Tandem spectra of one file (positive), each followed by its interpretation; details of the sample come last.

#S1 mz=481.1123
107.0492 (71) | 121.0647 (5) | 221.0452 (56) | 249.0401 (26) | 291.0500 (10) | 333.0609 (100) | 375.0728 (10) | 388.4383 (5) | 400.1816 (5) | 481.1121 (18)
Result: Tentative formulas, best first: C25H21O10+ (score 0.83, explains 76%). Retention time: 8.7 min.

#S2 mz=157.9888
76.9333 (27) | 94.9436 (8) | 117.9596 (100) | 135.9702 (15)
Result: Likely inorganic or metal-containing ion. Retention time: 14.2 min.

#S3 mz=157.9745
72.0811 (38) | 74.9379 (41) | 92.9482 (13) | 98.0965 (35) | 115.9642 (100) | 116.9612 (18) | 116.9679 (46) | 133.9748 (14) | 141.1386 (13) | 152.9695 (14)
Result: Likely inorganic or metal-containing ion. Retention time: 14.1 min.

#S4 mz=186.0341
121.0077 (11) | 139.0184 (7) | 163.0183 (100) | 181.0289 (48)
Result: Likely metal adduct ion. Retention time: 3.6 min.

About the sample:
Source: Lactobacillus delbrueckii subsp. bulgaricus
Acquired on: Q Exactive
Extract: methanol-water 1:1
Time: 120 h
Material: bacterial culture
Setting: anaerobic
Method: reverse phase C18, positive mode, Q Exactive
Medium: PBS 1x enriched with chemical compounds
Data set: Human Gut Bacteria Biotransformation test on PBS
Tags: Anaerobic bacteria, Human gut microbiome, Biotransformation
